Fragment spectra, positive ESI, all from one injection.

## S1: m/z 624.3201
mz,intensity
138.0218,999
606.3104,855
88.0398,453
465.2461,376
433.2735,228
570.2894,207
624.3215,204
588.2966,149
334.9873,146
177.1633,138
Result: Precursor loses H2O to 606.3104, 3 H2O to 570.2894. Candidate ion formulas, none certain: C32H50NO9S+ (96% of fragment height). Assuming C32H50NO9S+: fragments: 606.3104 C32H48NO8S+, 588.2966 C32H46NO7S+, 570.2894 C32H44NO6S+, 465.2461 C29H37O3S+, 433.2735 C29H37O3+, 177.1633 C13H21+, 138.0218 C3H8NO3S+, 88.0398 C3H6NO2+. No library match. RT = 5.7 min

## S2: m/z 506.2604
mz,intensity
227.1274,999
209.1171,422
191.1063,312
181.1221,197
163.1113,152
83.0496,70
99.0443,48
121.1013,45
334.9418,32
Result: Tentative composition C23H40NO11+. A better scan would help confirm this. RT = 5.2 min.
Assigned peaks: 227.1274 C12H19O4+ | 209.1171 C12H17O3+ | 191.1063 C12H15O2+ | 181.1221 C11H17O2+ | 163.1113 C11H15O+ | 121.1013 C9H13+ | 99.0443 C5H7O2+ | 83.0496 C5H7O+

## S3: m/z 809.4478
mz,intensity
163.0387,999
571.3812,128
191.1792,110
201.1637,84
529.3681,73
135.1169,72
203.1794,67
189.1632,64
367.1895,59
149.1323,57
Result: Tentative composition C46H65O12+. RT = 5.3 min.
Assigned peaks: 571.3812 C38H51O4+ | 529.3681 C36H49O3+ | 367.1895 C23H27O4+ | 203.1794 C15H23+ | 201.1637 C15H21+ | 191.1792 C14H23+ | 189.1632 C14H21+ | 163.0387 C9H7O3+ | 149.1323 C11H17+ | 135.1169 C10H15+

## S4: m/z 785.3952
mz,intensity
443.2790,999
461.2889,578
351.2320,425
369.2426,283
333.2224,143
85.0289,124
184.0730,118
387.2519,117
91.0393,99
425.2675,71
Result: Tentative composition C39H61O16+. Class: Steroids and steroid derivatives. RT = 6.0 min.
Assigned peaks: 461.2889 C27H41O6+ | 443.2790 C27H39O5+ | 425.2675 C27H37O4+ | 387.2519 C24H35O4+ | 369.2426 C24H33O3+ | 351.2320 C24H31O2+ | 333.2224 C24H29O+ | 184.0730 C9H12O4+• | 91.0393 C3H7O3+ | 85.0289 C4H5O2+

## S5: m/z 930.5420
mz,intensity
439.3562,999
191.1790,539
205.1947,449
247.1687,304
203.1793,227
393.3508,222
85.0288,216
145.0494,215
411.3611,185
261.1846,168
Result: [M+NH4]+ of C47H76O17; a weak lead is CC1(C)CCC2(C(=O)O)CCC3(C)C(=CCC4C5(C)CCC(OC6OC(COC7OCC(O)C(O)C7O)C(O)C(O)C6OC6OC(CO)C(O)C(O)C6O)C(C)(C)C5CCC43C)C2C1 or something close to it. Class: Prenol lipids. RT = 6.2 min.
Assigned peaks: 439.3562 C30H47O2+ | 411.3611 C29H47O+ | 393.3508 C29H45+ | 261.1846 C17H25O2+ | 247.1687 C16H23O2+ | 205.1947 C15H25+ | 203.1793 C15H23+ | 191.1790 C14H23+ | 145.0494 C6H9O4+ | 85.0288 C4H5O2+

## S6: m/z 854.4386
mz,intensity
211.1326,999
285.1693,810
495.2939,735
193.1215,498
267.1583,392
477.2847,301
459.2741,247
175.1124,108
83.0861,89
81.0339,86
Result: Tentative composition C39H68NO19+. RT = 5.5 min.
Assigned peaks: 495.2939 C27H43O8+ | 477.2847 C27H41O7+ | 459.2741 C27H39O6+ | 285.1693 C15H25O5+ | 267.1583 C15H23O4+ | 211.1326 C12H19O3+ | 193.1215 C12H17O2+ | 175.1124 C12H15O+ | 83.0861 C6H11+ | 81.0339 C5H5O+

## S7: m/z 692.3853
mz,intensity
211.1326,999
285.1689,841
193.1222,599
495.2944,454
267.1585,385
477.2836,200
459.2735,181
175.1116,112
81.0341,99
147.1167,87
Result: Likely the lipid MGDG 24:4;O4 (C33H54O14, [M+NH4]+). RT = 5.9 min.
Assigned peaks: 495.2944 C27H43O8+ | 285.1689 C15H25O5+ | 267.1585 C15H23O4+ | 211.1326 C12H19O3+ | 193.1222 C12H17O2+ | 175.1116 C12H15O+ | 147.1167 C11H15+ | 81.0341 C5H5O+

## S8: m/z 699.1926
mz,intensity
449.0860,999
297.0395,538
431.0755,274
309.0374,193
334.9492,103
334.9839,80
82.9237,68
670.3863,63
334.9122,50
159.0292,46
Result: Tentative composition C32H36NaO16+. A better scan would help confirm this. RT = 5.4 min.
Assigned peaks: 431.0755 C22H16NaO8+ | 334.9492 C7H4NaO14+ | 309.0374 C15H10NaO6+ | 297.0395 C16H9O6+ | 159.0292 C6H7O5+

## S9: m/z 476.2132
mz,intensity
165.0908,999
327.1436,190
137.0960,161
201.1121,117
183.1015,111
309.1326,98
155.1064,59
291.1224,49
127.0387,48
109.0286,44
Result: C21H34NO11+; most likely C21H30O11 as [M+NH4]+. No structure assigned. RT = 5.1 min.
Assigned peaks: 327.1436 C16H23O7+ | 309.1326 C16H21O6+ | 201.1121 C10H17O4+ | 183.1015 C10H15O3+ | 165.0908 C10H13O2+ | 155.1064 C9H15O2+ | 137.0960 C9H13O+ | 127.0387 C6H7O3+ | 109.0286 C6H5O2+
Structure candidates for C21H30O11 [M+NH4]+, most likely first: Gein, C=CCc1ccc(OC2OC(COC3OCC(O)C(O)C3O)C(O)C(O)C2O)c(OC)c1 9% | CC=Cc1ccc(OC2OC(COC3OCC(O)C(O)C3O)C(O)C(O)C2O)c(OC)c1 3% | not listed 88%

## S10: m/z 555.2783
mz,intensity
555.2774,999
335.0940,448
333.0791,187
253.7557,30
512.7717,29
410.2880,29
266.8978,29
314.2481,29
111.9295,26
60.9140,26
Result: Tentative composition C26H44NaO11+. RT = 5.3 min.
Assigned peaks: 555.2774 C26H44NaO11+ (precursor) | 335.0940 C11H20NaO10+ | 333.0791 C11H18NaO10+

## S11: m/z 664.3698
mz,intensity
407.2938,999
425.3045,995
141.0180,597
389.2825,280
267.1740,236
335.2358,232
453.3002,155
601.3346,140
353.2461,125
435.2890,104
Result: Tentative composition C35H54NO11+. RT = 6.0 min.
Assigned peaks: 601.3346 C34H49O9+ loss of CH5NO2 | 453.3002 C29H41O4+ | 435.2890 C29H39O3+ | 425.3045 C28H41O3+ | 407.2938 C28H39O2+ | 389.2825 C28H37O+ | 353.2461 C24H33O2+ | 335.2358 C24H31O+ | 267.1740 C19H23O+ | 141.0180 C6H5O4+

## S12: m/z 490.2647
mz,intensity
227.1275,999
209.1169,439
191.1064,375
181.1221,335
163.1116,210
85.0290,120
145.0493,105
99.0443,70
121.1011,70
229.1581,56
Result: Tentative composition C23H40NO10+. RT = 5.7 min.
Assigned peaks: 229.1581 C16H21O+ | 227.1275 C12H19O4+ | 209.1169 C12H17O3+ | 191.1064 C12H15O2+ | 181.1221 C11H17O2+ | 163.1116 C11H15O+ | 145.0493 C6H9O4+ | 121.1011 C9H13+ | 99.0443 C5H7O2+ | 85.0290 C4H5O2+

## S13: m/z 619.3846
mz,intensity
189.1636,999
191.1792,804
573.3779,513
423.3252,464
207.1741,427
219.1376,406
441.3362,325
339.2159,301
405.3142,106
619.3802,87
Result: [M+H]+ of C35H54O9; a weak lead is CC1(C(=O)O)CCC2(C(=O)O)CCC3(C)C(=CCC4C5(C)CCC(OC6OCC(O)C(O)C6O)C(C)(C)C5CCC43C)C2C1 or something close to it. Class: Prenol lipids. RT = 5.7 min.
Assigned peaks: 619.3802 C35H55O9+ (precursor) | 573.3779 C34H53O7+ loss of CH2O2 | 441.3362 C29H45O3+ | 423.3252 C29H43O2+ | 405.3142 C29H41O+ | 339.2159 C19H31O5+ | 219.1376 C14H19O2+ | 207.1741 C14H23O+ | 191.1792 C14H23+ | 189.1636 C14H21+

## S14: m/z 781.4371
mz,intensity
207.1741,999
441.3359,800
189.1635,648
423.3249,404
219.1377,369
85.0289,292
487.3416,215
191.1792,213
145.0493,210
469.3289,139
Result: [M+H]+ of C41H64O14; a weak lead is CC1CCC2(C(=O)OC3OC(CO)C(O)C(O)C3O)CCC3(C(=O)O)C(=CCC4C5(C)CCC(OC6OCC(O)C(O)C6O)C(C)(C)C5CCC43C)C2C1C or something close to it. Class: Prenol lipids. RT = 5.8 min.
Assigned peaks: 487.3416 C30H47O5+ | 441.3359 C29H45O3+ | 423.3249 C29H43O2+ | 219.1377 C14H19O2+ | 207.1741 C14H23O+ | 191.1792 C14H23+ | 189.1635 C14H21+ | 145.0493 C6H9O4+ | 85.0289 C4H5O2+

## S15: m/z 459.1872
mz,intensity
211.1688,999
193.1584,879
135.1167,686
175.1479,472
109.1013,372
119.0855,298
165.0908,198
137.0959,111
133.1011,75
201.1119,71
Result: Tentative composition C21H31O11+. Another ion of the same compound would help confirm this. RT = 5.1 min.
Assigned peaks: 211.1688 C13H23O2+ | 201.1119 C10H17O4+ | 193.1584 C13H21O+ | 175.1479 C13H19+ | 165.0908 C10H13O2+ | 137.0959 C9H13O+ | 135.1167 C10H15+ | 133.1011 C10H13+ | 119.0855 C9H11+ | 109.1013 C8H13+

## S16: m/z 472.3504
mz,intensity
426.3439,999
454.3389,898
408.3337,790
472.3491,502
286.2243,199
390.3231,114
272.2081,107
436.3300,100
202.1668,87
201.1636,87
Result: The ion is C30H47O4+. The selected precursor is its M+1 isotope peak. RT = 5.6 min

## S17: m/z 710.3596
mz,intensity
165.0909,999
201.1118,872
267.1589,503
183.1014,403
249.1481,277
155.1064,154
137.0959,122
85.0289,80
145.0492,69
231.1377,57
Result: Tentative composition C32H56NO16+. Another ion of the same compound would help confirm this. RT = 5.2 min.
Assigned peaks: 267.1589 C15H23O4+ | 249.1481 C15H21O3+ | 231.1377 C15H19O2+ | 201.1118 C10H17O4+ | 183.1014 C10H15O3+ | 165.0909 C10H13O2+ | 155.1064 C9H15O2+ | 145.0492 C6H9O4+ | 137.0959 C9H13O+ | 85.0289 C4H5O2+

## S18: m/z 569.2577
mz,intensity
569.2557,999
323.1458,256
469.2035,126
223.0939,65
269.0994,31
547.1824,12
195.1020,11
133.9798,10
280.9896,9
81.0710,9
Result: Candidate ion formulas, none certain: C26H42NaO12+ (66% of fragment height). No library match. RT = 5.3 min

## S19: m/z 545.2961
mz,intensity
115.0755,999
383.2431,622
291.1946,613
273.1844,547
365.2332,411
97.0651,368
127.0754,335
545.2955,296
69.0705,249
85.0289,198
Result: Tentative composition C27H45O11+. RT = 5.4 min.
Assigned peaks: 545.2955 C27H45O11+ (precursor) | 383.2431 C21H35O6+ | 365.2332 C21H33O5+ | 291.1946 C18H27O3+ | 273.1844 C18H25O2+ | 127.0754 C7H11O2+ | 115.0755 C6H11O2+ | 97.0651 C6H9O+ | 85.0289 C4H5O2+ | 69.0705 C5H9+

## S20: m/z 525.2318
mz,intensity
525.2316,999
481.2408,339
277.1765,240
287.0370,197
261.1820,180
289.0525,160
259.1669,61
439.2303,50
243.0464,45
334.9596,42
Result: C24H38NaO11+; most likely C24H38O11 as [M+Na]+. No structure assigned. RT = 5.3 min.
Assigned peaks: 525.2316 C24H38NaO11+ (precursor) | 481.2408 C23H38NaO9+ loss of CO2 | 439.2303 C21H36NaO8+ loss of C3H2O3 | 289.0525 C9H14NaO9+ | 287.0370 C9H12NaO9+ | 277.1765 C15H26NaO3+ | 261.1820 C15H26NaO2+ | 259.1669 C15H24NaO2+

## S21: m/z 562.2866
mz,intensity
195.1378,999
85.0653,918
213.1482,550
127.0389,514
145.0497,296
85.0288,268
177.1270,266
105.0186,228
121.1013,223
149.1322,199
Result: Tentative composition C26H44NO12+. RT = 6.0 min.
Assigned peaks: 213.1482 C12H21O3+ | 195.1378 C12H19O2+ | 177.1270 C12H17O+ | 149.1322 C11H17+ | 145.0497 C6H9O4+ | 127.0389 C6H7O3+ | 121.1013 C9H13+ | 105.0186 C3H5O4+ | 85.0653 C5H9O+ | 85.0288 C4H5O2+

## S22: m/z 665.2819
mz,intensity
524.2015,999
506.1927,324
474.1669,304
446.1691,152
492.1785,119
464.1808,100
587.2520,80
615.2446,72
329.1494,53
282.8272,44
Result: Tentative composition C31H46NaO14+. A better scan would help confirm this. RT = 5.2 min

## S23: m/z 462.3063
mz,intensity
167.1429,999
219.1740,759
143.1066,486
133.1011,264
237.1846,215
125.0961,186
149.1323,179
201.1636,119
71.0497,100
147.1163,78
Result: C23H44NO8+; most likely C23H40O8 as [M+NH4]+. No structure assigned. RT = 5.1 min.
Assigned peaks: 237.1846 C15H25O2+ | 219.1740 C15H23O+ | 201.1636 C15H21+ | 167.1429 C11H19O+ | 149.1323 C11H17+ | 147.1163 C11H15+ | 143.1066 C8H15O2+ | 133.1011 C10H13+ | 125.0961 C8H13O+ | 71.0497 C4H7O+

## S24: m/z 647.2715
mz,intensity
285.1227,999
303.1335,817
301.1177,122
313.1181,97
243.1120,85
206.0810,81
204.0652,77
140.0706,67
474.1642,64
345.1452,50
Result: Tentative composition C33H43O13+. Another ion of the same compound would help confirm this. Much of the strong signal is not assigned to this ion. RT = 5.3 min

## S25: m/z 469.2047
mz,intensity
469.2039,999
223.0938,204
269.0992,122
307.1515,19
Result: Tentative composition C21H34NaO10+. RT = 5.3 min.
Assigned peaks: 469.2039 C21H34NaO10+ (precursor) | 307.1515 C15H24NaO5+ | 269.0992 C11H18NaO6+ | 223.0938 C10H16NaO4+

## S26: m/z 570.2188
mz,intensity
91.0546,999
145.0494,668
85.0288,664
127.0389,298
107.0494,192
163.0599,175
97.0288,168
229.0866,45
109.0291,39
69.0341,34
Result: [M+NH4]+ of C26H32O13; a weak lead is O=C(OCc1ccccc1)c1ccccc1OC1OC(COC2OC(CO)C(O)C(O)C2O)C(O)C(O)C1O or something close to it. RT = 5.2 min.
Assigned peaks: 229.0866 C14H13O3+ | 163.0599 C6H11O5+ | 145.0494 C6H9O4+ | 127.0389 C6H7O3+ | 107.0494 C7H7O+ | 97.0288 C5H5O2+ | 91.0546 C7H7+ | 85.0288 C4H5O2+
Structure candidates for C26H32O13 [M+NH4]+, most likely first: O=C(OCc1ccccc1)c1ccccc1OC1OC(COC2OC(CO)C(O)C(O)C2O)C(O)C(O)C1O 18% | not listed 82%

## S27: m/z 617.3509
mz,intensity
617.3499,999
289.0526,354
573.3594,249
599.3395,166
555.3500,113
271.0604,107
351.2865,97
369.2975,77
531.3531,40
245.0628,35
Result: C29H54NaO12+; most likely C29H54O12 as [M+Na]+. No structure assigned. RT = 5.9 min.
Assigned peaks: 617.3499 C29H54NaO12+ (precursor) | 599.3395 C29H52NaO11+ loss of H2O | 573.3594 C28H54NaO10+ loss of CO2 | 555.3500 C28H52NaO9+ loss of CH2O3 | 369.2975 C20H42NaO4+ | 351.2865 C20H40NaO3+ | 289.0526 C9H14NaO9+ | 271.0604 C15H11O5+ | 245.0628 C8H14NaO7+

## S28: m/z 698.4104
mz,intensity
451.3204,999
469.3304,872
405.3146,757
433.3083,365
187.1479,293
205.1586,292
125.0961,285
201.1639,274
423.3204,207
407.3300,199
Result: The ion is C36H60NO12+. RT = 6.1 min.
Assigned peaks: 469.3304 C30H45O4+ | 407.3300 C29H43O+ | 205.1586 C14H21O+ | 201.1639 C15H21+ | 187.1479 C14H19+ | 125.0961 C8H13O+

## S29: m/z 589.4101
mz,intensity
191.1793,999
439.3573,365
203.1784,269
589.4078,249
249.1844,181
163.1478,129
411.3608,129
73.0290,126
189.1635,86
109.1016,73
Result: C35H57O7+; most likely C35H56O7 as [M+H]+. No structure assigned. RT = 6.0 min.
Assigned peaks: 589.4078 C35H57O7+ (precursor) | 439.3573 C30H47O2+ | 411.3608 C29H47O+ | 249.1844 C16H25O2+ | 191.1793 C14H23+ | 189.1635 C14H21+ | 163.1478 C12H19+ | 109.1016 C8H13+ | 73.0290 C3H5O2+
Structure candidates for C35H56O7 [M+H]+, most likely first: CC1(C)CCC2(C(=O)O)CCC3(C)C(=CCC4C5(C)CCC(OC6OCC(O)C(O)C6O)C(C)(C)C5CCC43C)C2C1 13% | Sanguisorbin B, CC1CCC2(C(=O)O)CCC3(C)C(=CCC4C5(C)CCC(OC6OCC(O)C(O)C6O)C(C)(C)C5CCC43C)C2C1C 6% | not listed 81%

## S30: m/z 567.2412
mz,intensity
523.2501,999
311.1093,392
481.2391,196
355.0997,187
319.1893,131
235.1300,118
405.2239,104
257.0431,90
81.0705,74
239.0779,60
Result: Precursor loses CO2 to 523.2501. Fragments with one fitting formula: 81.0705 C6H9+. Candidate ion formulas, none certain: C26H40NaO12+ (86% of fragment height); C23H39N2O14+ (85% of fragment height). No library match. RT = 6.0 min

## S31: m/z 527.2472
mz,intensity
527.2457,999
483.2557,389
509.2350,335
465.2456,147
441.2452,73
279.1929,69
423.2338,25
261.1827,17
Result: C24H40NaO11+; most likely C24H40O11 as [M+Na]+. No structure assigned. RT = 5.5 min.
Assigned peaks: 527.2457 C24H40NaO11+ (precursor) | 509.2350 C24H38NaO10+ loss of H2O | 483.2557 C23H40NaO9+ loss of CO2 | 465.2456 C23H38NaO8+ loss of CH2O3 | 441.2452 C21H38NaO8+ loss of C3H2O3 | 423.2338 C21H36NaO7+ | 279.1929 C15H28NaO3+ | 261.1827 C15H26NaO2+

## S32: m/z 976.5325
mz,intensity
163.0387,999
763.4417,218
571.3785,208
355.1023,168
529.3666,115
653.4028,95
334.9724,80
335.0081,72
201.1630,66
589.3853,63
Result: C51H78NO17+; most likely C51H74O17 as [M+NH4]+. No structure assigned. Class: Prenol lipids. RT = 5.6 min.
Assigned peaks: 763.4417 C45H63O10+ | 653.4028 C39H57O8+ | 571.3785 C38H51O4+ | 355.1023 C16H19O9+ | 335.0081 C7H11O15+ | 334.9724 C6H7O16+ | 201.1630 C15H21+ | 163.0387 C9H7O3+

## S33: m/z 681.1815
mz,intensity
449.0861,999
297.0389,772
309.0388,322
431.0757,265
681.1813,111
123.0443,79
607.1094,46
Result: Candidate ion formulas, none certain: C34H33O15+ (96% of fragment height). The first would be C34H32O15 as [M+H]+. Assuming C34H33O15+: fragment formulas: 607.1094 C30H23O14+, 449.0861 C24H17O9+, 431.0757 C24H15O8+, 309.0388 C17H9O6+, 297.0389 C16H9O6+, 123.0443 C7H7O2+. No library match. RT = 5.8 min

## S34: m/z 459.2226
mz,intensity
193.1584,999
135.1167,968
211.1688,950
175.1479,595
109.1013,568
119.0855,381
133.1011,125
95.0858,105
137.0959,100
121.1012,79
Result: [M+H]+ of C22H34O10; a weak lead is CC1=CC(=O)CC(C)(C)C1CCC(C)OC1OC(COC(=O)CC(=O)O)C(O)C(O)C1O or something close to it. Class: Fatty Acyls. RT = 5.1 min.
Assigned peaks: 211.1688 C13H23O2+ | 193.1584 C13H21O+ | 175.1479 C13H19+ | 137.0959 C9H13O+ | 135.1167 C10H15+ | 133.1011 C10H13+ | 121.1012 C9H13+ | 119.0855 C9H11+ | 109.1013 C8H13+ | 95.0858 C7H11+
Structure candidates for C22H34O10 [M+H]+, most likely first: CC1=CC(=O)CC(C)(C)C1CCC(C)OC1OC(COC(=O)CC(=O)O)C(O)C(O)C1O 70% | not listed 30%

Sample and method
Sample origin: Ilex verticillata
Mass spectrometer: Orbitrap Fusion
Setting: botanical garden, adult live plants
Material: leaf
Project: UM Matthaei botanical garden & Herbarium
Tags: Plant peptides
MassIVE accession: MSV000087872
